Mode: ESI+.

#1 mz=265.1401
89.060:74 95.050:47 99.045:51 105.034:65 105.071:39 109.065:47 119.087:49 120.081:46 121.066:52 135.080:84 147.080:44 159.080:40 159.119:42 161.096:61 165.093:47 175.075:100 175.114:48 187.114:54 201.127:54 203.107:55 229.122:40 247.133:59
Low-mass fragments fit 109.065 C7H9O+, 99.045 C5H7O2+, 95.050 C6H7O+, 89.060 C4H9O2+. Commonly read as 89.060 (polyethylene glycol unit), though other structures fit. Observed at 94 s.

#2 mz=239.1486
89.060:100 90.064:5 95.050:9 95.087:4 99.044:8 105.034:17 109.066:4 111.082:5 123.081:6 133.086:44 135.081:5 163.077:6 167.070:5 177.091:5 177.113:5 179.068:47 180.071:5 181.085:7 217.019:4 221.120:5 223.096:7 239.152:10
[M+H]+ of C10H22O6; a weak lead is pentaethylene glycol, OCCOCCOCCOCCOCCO or something close to it. Estimated probability 0.58. Observed at 95 s.
Assigned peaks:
  135.081 C9H11O+
  123.081 C8H11O+
  105.034 C7H5O+
  99.044 C5H7O2+
  95.050 C6H7O+
  89.060 C4H9O2+
Structure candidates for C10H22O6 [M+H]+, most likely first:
  pentaethylene glycol, OCCOCCOCCOCCOCCO (0.46)
  not listed (0.54)

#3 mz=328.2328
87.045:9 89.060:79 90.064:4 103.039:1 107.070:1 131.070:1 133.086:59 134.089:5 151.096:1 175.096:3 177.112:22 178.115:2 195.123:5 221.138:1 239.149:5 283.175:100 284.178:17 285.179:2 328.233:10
Tentatively CCOCCOCCOCCOCCOCCOCCO (C14H30O7, [M+NH4]+). Likely class: Organooxygen compounds. Estimated probability 0.62. Observed at 99 s.
Assigned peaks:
  328.233 C14H34NO7+ precursor
  283.175 C12H27O7+ (C2H7N lost)
  239.149 C10H23O6+ (C4H11NO lost)
  195.123 C8H19O5+
  89.060 C4H9O2+
  87.045 C4H7O2+
Structure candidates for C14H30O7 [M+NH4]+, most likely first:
  CCOCCOCCOCCOCCOCCOCCO (0.62)
  not listed (0.38)

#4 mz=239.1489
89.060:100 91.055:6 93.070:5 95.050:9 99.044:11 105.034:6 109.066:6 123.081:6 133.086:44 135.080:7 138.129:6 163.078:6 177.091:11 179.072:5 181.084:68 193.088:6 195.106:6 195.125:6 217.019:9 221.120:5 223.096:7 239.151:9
[M+H]+ of C10H22O6; a weak lead is pentaethylene glycol, OCCOCCOCCOCCOCCO or something close to it. Estimated probability 0.58. Observed at 102 s.
Assigned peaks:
  239.151 C10H23O6+ precursor
  135.080 C9H11O+
  123.081 C8H11O+
  105.034 C7H5O+
  99.044 C5H7O2+
  95.050 C6H7O+
  93.070 C7H9+
  91.055 C7H7+
  89.060 C4H9O2+
Structure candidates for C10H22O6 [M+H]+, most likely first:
  pentaethylene glycol, OCCOCCOCCOCCOCCO (0.43)
  not listed (0.57)

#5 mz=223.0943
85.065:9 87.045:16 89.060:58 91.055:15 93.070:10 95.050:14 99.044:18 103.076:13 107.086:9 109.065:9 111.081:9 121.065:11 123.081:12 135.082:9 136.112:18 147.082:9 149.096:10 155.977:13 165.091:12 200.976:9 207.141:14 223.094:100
Ion formula probably C10H16NaO4+. Estimated probability 0.63. Observed at 103 s.
Assigned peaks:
  223.094 C10H16NaO4+ precursor
  165.091 C10H13O2+ (H3NaO2 lost)
  149.096 C10H13O+ (H3NaO3 lost)
  123.081 C8H11O+
  121.065 C8H9O+
  111.081 C7H11O+
  109.065 C7H9O+
  107.086 C8H11+
  103.076 C5H11O2+
  99.044 C5H7O2+
  95.050 C6H7O+
  93.070 C7H9+
  91.055 C7H7+
  89.060 C4H9O2+
  87.045 C4H7O2+
  85.065 C5H9O+

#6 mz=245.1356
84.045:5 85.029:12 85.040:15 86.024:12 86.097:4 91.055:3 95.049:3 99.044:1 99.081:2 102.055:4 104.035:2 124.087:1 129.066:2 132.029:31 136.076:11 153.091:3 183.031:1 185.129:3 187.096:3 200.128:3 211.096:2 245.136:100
Low-mass fragments fit 91.055 C7H7+. Observed at 105 s.

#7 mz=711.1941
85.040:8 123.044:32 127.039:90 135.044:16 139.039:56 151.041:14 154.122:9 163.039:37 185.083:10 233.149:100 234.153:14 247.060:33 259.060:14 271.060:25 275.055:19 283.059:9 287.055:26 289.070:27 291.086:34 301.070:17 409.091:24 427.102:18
Ion C35H35O16+, likely [M+H]+ of C35H34O16; structure open. Likely class: Flavonoids. Estimated probability 0.96. Observed at 106 s.
Assigned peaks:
  427.102 C22H19O9+
  409.091 C22H17O8+
  301.070 C16H13O6+
  291.086 C15H15O6+
  289.070 C15H13O6+
  287.055 C15H11O6+
  283.059 C16H11O5+
  275.055 C14H11O6+
  271.060 C15H11O5+
  259.060 C14H11O5+
  247.060 C13H11O5+
  163.039 C9H7O3+
  139.039 C7H7O3+
  135.044 C8H7O2+
  127.039 C6H7O3+
  123.044 C7H7O2+
Structure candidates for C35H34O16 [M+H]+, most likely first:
  Oc1cc(O)c2c(c1)OC(c1ccc(O)c(O)c1)C(OC1OCC(O)C(O)C1O)C2c1c(O)cc(O)c2c1OC(c1ccc(O)c(O)c1)C(O)C2 (in silico) (0.16)
  Oc1cc(O)c2c(c1)OC(c1ccc(O)c(O)c1)C(O)C2c1c(OC2OCC(O)C(O)C2O)cc(O)c2c1OC(c1ccc(O)c(O)c1)C(O)C2 (0.06)
  not listed (0.78)

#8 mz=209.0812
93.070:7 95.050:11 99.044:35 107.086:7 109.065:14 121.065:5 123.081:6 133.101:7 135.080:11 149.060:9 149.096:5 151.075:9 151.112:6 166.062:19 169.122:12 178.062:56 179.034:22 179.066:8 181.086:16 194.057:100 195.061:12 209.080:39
Ion C11H13O4+, likely [M+H]+ of C11H12O4; structure open. Estimated probability 0.82. Observed at 109 s.
Assigned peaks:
  209.080 C11H13O4+ precursor
  194.057 C10H10O4+•
  181.086 C10H13O3+ (CO lost)
  179.034 C9H7O4+ (C2H6 lost)
  178.062 C10H10O3+•
  166.062 C9H10O3+•
  151.075 C9H11O2+ (C2H2O2 lost)
  149.060 C9H9O2+ (C2H4O2 lost)
  135.080 C9H11O+ (C2H2O3 lost)
  123.081 C8H11O+ (C3H2O3 lost)
  121.065 C8H9O+ (C3H4O3 lost)
  109.065 C7H9O+
  107.086 C8H11+
  99.044 C5H7O2+
  95.050 C6H7O+
  93.070 C7H9+
Structure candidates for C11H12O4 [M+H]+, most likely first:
  4,6,7-trimethoxy-1-benzofuran, COc1cc(OC)c2ccoc2c1OC (0.21)
  4,5,7-trimethoxy-2-benzofuran, COc1cc(OC)c2cocc2c1OC (0.04)
  4,5,6-trimethoxy-1-benzofuran, COc1cc2occc2c(OC)c1OC (0.04)
  not listed (0.71)

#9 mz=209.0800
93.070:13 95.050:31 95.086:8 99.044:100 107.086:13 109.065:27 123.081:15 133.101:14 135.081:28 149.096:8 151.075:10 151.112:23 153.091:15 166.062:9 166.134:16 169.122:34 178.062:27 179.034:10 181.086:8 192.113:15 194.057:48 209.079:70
Precursor loses C2H2O3 to 135.081, C3H2O3 to 123.081. Low-mass fragments fit 135.081 C9H11O+, 123.081 C8H11O+, 109.065 C7H9O+, 107.086 C8H11+, 99.044 C5H7O2+, 95.086 C7H11+, 95.050 C6H7O+, 93.070 C7H9+. Observed at 114 s.

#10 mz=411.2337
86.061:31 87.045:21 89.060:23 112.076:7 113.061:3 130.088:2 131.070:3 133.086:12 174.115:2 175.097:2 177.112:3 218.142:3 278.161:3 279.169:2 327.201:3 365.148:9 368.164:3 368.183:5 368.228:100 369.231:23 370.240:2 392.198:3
Precursor loses HNCO to 368.228. Low-mass fragments fit 112.076 C6H10NO+, 89.060 C4H9O2+, 87.045 C4H7O2+, 86.061 C4H8NO+. Commonly read as 89.060 (polyethylene glycol unit), though other structures fit. Tentative formulas, best first: C17H35N2O9+ (score 0.15, explains 70%). Observed at 115 s.

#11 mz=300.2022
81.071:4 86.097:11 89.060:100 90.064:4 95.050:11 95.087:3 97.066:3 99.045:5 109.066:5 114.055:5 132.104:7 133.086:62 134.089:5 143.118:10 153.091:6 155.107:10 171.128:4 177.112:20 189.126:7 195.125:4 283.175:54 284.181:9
Likely Hexaethylene glycol, OCCOCCOCCOCCOCCOCCO (C12H26O7, [M+NH4]+). Likely class: Organooxygen compounds. Estimated probability 0.87. Observed at 117 s.
Assigned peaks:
  283.175 C12H27O7+ (NH3 lost)
  155.107 C9H15O2+
  153.091 C9H13O2+
  99.045 C5H7O2+
  95.050 C6H7O+
  89.060 C4H9O2+ (piece *CCOCCO)
Structure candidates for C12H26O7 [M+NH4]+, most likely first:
  Hexaethylene glycol, OCCOCCOCCOCCOCCOCCO (0.87)
  not listed (0.13)

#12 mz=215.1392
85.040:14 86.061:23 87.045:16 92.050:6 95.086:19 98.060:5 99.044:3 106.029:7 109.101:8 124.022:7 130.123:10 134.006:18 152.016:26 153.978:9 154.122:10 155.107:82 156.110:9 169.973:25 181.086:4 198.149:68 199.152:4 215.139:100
Tentatively Dethiobiotin, CC1NC(=O)NC1CCCCCC(=O)O (C10H18N2O3, [M+H]+). Estimated probability 0.59. Observed at 118 s.
Assigned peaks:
  215.139 C10H19N2O3+ precursor
  155.107 C9H15O2+ (CH4N2O lost)
  154.122 C9H16NO+ (CH3NO2 lost)
  130.123 C7H16NO+ (C3H3NO2 lost)
  109.101 C8H13+
  106.029 C6H4NO+
  99.044 C5H7O2+
  98.060 C5H8NO+
  95.086 C7H11+
  92.050 C6H6N+
  87.045 C4H7O2+
  86.061 C4H8NO+
  85.040 C3H5N2O+
Structure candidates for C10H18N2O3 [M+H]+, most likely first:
  Dethiobiotin, CC1NC(=O)NC1CCCCCC(=O)O (0.59)
  not listed (0.41)

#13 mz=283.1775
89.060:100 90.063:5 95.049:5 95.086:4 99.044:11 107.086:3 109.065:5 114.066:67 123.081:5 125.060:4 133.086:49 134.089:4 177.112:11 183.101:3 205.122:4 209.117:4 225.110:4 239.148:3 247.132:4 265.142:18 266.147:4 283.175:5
Ion C12H27O7+, likely [M+H]+ of C12H26O7; structure open. Estimated probability 0.76. Observed at 118 s.
Assigned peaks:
  283.175 C12H27O7+ precursor
  123.081 C8H11O+
  109.065 C7H9O+
  99.044 C5H7O2+
  95.049 C6H7O+
  89.060 C4H9O2+
Structure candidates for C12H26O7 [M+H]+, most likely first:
  Hexaethylene glycol, OCCOCCOCCOCCOCCOCCO (0.16)
  not listed (0.84)

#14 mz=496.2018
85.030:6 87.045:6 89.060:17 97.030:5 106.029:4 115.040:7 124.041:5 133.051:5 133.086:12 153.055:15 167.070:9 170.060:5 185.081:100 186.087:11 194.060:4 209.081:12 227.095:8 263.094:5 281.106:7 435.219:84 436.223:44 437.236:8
[M+NH4]+ of C20H30O13; a weak lead is Kelampayoside A, COc1cc(OC2OC(COC3OCC(O)(CO)C3O)C(O)C(O)C2O)cc(OC)c1OC or something close to it. Estimated probability 0.58. Observed at 119 s.
Assigned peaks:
  209.081 C11H13O4+
  194.060 C13H8NO+
  185.081 C9H13O4+
  170.060 C11H8NO+
  167.070 C9H11O3+
  153.055 C8H9O3+
  133.051 C5H9O4+
  89.060 C4H9O2+

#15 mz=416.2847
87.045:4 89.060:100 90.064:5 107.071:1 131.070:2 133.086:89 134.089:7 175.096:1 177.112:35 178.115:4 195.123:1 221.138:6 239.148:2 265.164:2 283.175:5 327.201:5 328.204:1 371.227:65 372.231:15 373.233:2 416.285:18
Ion C18H42NO9+, likely [M+NH4]+ of C18H38O9; structure open. Likely class: Organooxygen compounds. Estimated probability 0.84. Observed at 119 s.
Assigned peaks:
  416.285 C18H42NO9+ precursor
  371.227 C16H35O9+ (C2H7N lost)
  327.201 C14H31O8+ (C4H11NO lost)
  283.175 C12H27O7+
  221.138 C10H21O5+
  89.060 C4H9O2+
Structure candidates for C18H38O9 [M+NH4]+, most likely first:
  3,6,9,12,15,18,21,24-octaoxahexacosan-1-ol, CCOCCOCCOCCOCCOCCOCCOCCOCCO (0.41)
  not listed (0.59)

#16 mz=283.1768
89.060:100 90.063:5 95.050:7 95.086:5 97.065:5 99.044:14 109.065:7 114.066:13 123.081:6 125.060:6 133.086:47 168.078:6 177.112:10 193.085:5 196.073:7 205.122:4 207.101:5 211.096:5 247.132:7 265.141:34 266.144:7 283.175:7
Ion C12H27O7+, likely [M+H]+ of C12H26O7; structure open. Estimated probability 0.77. Observed at 124 s.
Assigned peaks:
  283.175 C12H27O7+ precursor
  125.060 C7H9O2+
  123.081 C8H11O+
  109.065 C7H9O+
  99.044 C5H7O2+
  97.065 C6H9O+
  95.086 C7H11+
  95.050 C6H7O+
  89.060 C4H9O2+
Structure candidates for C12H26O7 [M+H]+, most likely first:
  Hexaethylene glycol, OCCOCCOCCOCCOCCOCCO (0.16)
  not listed (0.84)

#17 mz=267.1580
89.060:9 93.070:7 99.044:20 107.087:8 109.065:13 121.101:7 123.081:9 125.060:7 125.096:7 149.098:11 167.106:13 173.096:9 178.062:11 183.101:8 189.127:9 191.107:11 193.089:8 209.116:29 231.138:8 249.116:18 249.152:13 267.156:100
Precursor loses 2 H2O to 231.138, C6H10O4 to 121.101. Low-mass fragments fit 125.096 C8H13O+, 125.060 C7H9O2+, 123.081 C8H11O+, 121.101 C9H13+, 109.065 C7H9O+, 99.044 C5H7O2+, 93.070 C7H9+, 89.060 C4H9O2+. Commonly read as 89.060 (polyethylene glycol unit), though other structures fit. Observed at 124 s.

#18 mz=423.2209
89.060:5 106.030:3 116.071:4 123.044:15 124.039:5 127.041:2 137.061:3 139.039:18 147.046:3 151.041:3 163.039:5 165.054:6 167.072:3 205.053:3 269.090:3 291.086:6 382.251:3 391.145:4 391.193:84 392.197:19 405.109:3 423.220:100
Ion formula probably C17H36NaO10+. Another ion of the same compound would help confirm this. Estimated probability 0.63. Observed at 127 s.
Assigned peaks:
  423.220 C17H36NaO10+ precursor
  391.193 C16H32NaO9+ (CH4O lost)
  165.054 C9H9O3+
  163.039 C9H7O3+
  139.039 C7H7O3+
  123.044 C7H7O2+
  89.060 C4H9O2+

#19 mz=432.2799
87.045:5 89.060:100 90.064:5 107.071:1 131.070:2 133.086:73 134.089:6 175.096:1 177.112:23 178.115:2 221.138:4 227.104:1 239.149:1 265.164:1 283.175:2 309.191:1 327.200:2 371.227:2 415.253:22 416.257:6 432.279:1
Likely Nonaethylene glycol, OCCOCCOCCOCCOCCOCCOCCOCCOCCO (C18H38O10, [M+NH4]+). Likely class: Organooxygen compounds. Estimated probability 0.88. Observed at 128 s.
Assigned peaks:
  432.279 C18H42NO10+ precursor
  415.253 C18H39O10+ (NH3 lost)
  221.138 C10H21O5+ (piece *CCOCCOCCOCCOCCO)
  89.060 C4H9O2+ (piece *CCOCCO)
  87.045 C4H7O2+
Structure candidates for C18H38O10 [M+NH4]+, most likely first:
  Nonaethylene glycol, OCCOCCOCCOCCOCCOCCOCCOCCOCCO (0.88)
  not listed (0.12)

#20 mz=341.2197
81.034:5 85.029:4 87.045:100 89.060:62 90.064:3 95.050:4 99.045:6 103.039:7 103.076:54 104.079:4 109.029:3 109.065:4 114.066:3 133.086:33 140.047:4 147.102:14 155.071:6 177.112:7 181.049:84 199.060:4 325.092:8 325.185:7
Low-mass fragments fit 147.102 C7H15O3+, 103.076 C5H11O2+, 103.039 C4H7O3+, 99.045 C5H7O2+, 89.060 C4H9O2+, 87.045 C4H7O2+. Commonly read as 89.060 (polyethylene glycol unit), though other structures fit. Observed at 133 s.

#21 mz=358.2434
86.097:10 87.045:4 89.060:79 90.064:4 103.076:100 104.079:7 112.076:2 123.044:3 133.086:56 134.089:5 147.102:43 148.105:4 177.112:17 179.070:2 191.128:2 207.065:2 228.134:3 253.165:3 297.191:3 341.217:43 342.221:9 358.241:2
Likely COCCOCCOCCOCCOCCOCCOCCO (C15H32O8, [M+NH4]+). Likely class: Organooxygen compounds. Estimated probability 0.76. Observed at 133 s.
Assigned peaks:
  358.241 C15H36NO8+ precursor
  341.217 C15H33O8+ (NH3 lost)
  147.102 C7H15O3+ (piece *CCOCCOCCOC)
  103.076 C5H11O2+ (piece *CCOCCOC)
  89.060 C4H9O2+
Structure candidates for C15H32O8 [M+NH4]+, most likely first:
  COCCOCCOCCOCCOCCOCCOCCO (0.76)
  not listed (0.24)

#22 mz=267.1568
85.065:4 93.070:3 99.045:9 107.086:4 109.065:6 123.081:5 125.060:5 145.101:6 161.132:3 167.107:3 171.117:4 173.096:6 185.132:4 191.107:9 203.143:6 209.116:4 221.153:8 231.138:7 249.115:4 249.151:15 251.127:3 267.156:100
Ion formula probably C13H24NaO4+. This spectrum alone may not be enough to confirm it. Estimated probability 0.61. Observed at 134 s.
Assigned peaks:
  267.156 C13H24NaO4+ precursor
  209.116 C10H18NaO3+ (C3H6O lost)
  171.117 C13H15+ (H9NaO4 lost)
  167.107 C10H15O2+
  161.132 C12H17+
  145.101 C11H13+
  125.060 C7H9O2+
  123.081 C8H11O+
  109.065 C7H9O+
  107.086 C8H11+
  99.045 C5H7O2+
  93.070 C7H9+
  85.065 C5H9O+
Structure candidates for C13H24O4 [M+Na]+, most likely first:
  Brassylic acid, O=C(O)CCCCCCCCCCCC(=O)O (0.19)
  CC(C)C(O)C1(C)CCC(C(=O)O)C(C)(C)O1 (0.03)
  not listed (0.78)

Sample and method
Organism or sample type: Homo sapiens
Mass spectrometer: Q Exactive
Preparation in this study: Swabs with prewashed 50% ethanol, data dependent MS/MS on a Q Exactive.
Material: skin or object surface swab
Extract: 50% ethanol swab
Project: MS Group 4 Person 4.1 through 4.4
